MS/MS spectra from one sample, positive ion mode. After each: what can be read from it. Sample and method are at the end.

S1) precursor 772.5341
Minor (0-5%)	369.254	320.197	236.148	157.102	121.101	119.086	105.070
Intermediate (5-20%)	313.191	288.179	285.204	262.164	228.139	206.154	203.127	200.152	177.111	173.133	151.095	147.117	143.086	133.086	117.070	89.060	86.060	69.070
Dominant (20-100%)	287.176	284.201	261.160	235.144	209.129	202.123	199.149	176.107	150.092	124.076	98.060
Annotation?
Fragments with one fitting formula: 173.133 C13H17+, 150.092 C9H12NO+, 147.117 C11H15+, 143.086 C11H11+, 133.086 C6H13O3+, 124.076 C7H10NO+, 117.070 C9H9+, 98.060 C5H8NO+, 89.060 C4H9O2+, 86.060 C4H8NO+, 69.070 C5H9+. Observed at 169 s.

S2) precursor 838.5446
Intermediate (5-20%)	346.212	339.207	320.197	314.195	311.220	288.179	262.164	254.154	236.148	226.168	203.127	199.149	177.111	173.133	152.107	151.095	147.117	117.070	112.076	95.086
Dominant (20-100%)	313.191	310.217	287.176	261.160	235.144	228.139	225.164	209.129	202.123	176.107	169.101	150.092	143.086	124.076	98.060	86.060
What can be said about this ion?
Fragments with one fitting formula: 173.133 C13H17+, 169.101 C13H13+, 152.107 C9H14NO+, 150.092 C9H12NO+, 147.117 C11H15+, 143.086 C11H11+, 124.076 C7H10NO+, 117.070 C9H9+, 112.076 C6H10NO+, 98.060 C5H8NO+, 95.086 C7H11+, 86.060 C4H8NO+. Observed at 172 s.

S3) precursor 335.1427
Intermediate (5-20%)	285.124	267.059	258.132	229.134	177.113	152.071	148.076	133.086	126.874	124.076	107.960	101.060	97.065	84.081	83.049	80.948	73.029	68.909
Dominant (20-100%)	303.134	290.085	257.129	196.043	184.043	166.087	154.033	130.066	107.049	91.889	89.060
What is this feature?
Neutral losses: C2H7N to 290.085. Fragments with one fitting formula: 166.087 C9H12NO2+, 152.071 C8H10NO2+, 133.086 C6H13O3+, 130.066 C9H8N+, 124.076 C7H10NO+, 107.049 C7H7O+, 101.060 C5H9O2+, 97.065 C6H9O+, 89.060 C4H9O2+, 84.081 C5H10N+, 83.049 C5H7O+, 73.029 C3H5O2+. Commonly read as 130.066 (indole methylene), 89.060 (polyethylene glycol unit), though other structures fit. Observed at 192 s.

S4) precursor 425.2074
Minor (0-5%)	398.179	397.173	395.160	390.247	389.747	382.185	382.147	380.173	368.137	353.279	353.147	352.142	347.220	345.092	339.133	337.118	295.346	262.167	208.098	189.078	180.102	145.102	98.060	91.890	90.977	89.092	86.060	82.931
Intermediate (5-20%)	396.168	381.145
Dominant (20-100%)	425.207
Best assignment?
Tentative composition C24H29N2O5+. Estimated probability 0.54. Observed at 199 s.
Fragment ions: m/z 86.060 C4H8NO+ | m/z 98.060 C5H8NO+ | m/z 145.102 C11H13+ | m/z 180.102 C10H14NO2+ | m/z 208.098 C11H14NO3+ | m/z 337.118 C19H17N2O4+ (C5H12O lost) | m/z 352.142 C20H20N2O4+• | m/z 381.145 C21H21N2O5+ (C3H8 lost) | m/z 395.160 C22H23N2O5+ (C2H6 lost) | m/z 396.168 C22H24N2O5+• | m/z 425.207 C24H29N2O5+ (precursor)
Candidates for C24H28N2O5 [M+H]+, with the chance of each: CCOc1ccc(CC(=O)O)cc1-c1cc(-c2ccccc2OC)n(CC(O)CC)n1 (0.08) | CCOc1ccccc1-c1cc(-c2cc(CC(=O)O)ccc2OC)nn1CC(O)CC (0.05) | CCOc1ccc(C(=O)O)cc1-c1cc(-c2ccccc2OCC)n(CC(O)CC)n1 (0.03) | not listed (0.84)

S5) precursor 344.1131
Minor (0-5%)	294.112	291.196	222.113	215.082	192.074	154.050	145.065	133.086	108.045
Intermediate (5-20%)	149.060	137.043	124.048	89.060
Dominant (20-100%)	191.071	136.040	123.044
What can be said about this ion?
Tentative composition C18H18NO6+. Estimated probability 0.86. Observed at 203 s.
Fragment ions: m/z 89.060 C4H9O2+ | m/z 108.045 C6H6NO+ | m/z 123.044 C7H7O2+ | m/z 136.040 C7H6NO2+ | m/z 145.065 C10H9O+ (C8H9NO5 lost) | m/z 149.060 C9H9O2+ (C9H9NO4 lost) | m/z 191.071 C11H11O3+ (C7H7NO3 lost)

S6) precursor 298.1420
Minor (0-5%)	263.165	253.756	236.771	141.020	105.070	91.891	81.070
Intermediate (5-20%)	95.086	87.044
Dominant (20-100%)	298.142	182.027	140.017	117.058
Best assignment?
The ion is C16H21NNaO3+. This ion alone may not settle the call. Some main peaks are unassigned, so the spectrum may be mixed. Observed at 214 s.

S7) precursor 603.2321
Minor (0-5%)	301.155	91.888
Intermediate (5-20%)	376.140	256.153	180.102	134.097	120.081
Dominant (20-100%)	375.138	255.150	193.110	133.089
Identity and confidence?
Fragments with one fitting formula: 134.097 C9H12N+, 120.081 C8H10N+. Formula candidates: C31H36N2NaO9+ (score 0.16, explains 89%). Observed at 217 s.

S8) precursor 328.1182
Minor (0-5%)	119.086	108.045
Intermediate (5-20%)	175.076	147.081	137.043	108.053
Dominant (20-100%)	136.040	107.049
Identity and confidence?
Likely formula C18H17NO5 ([M+H]+, ion C18H18NO5+). Likely class: Benzene and substituted derivatives. Estimated probability 0.71. Observed at 218 s.
Fragment ions: m/z 107.049 C7H7O+ | m/z 136.040 C7H6NO2+ (C11H12O3 lost) | m/z 147.081 C10H11O+ (C8H7NO4 lost) | m/z 175.076 C11H11O2+ (C7H7NO3 lost)
Candidates for C18H17NO5 [M+H]+, with the chance of each: O=C(C=CCCc1ccc(O)cc1)Nc1ccc(O)cc1C(=O)O (in silico) (0.15) | not listed (0.85)

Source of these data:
Sample origin: Homo sapiens
MS platform: Q Exactive
Preparation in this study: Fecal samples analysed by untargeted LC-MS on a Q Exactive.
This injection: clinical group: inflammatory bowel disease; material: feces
Study: IBD Stool Samples Metabolomics
Repository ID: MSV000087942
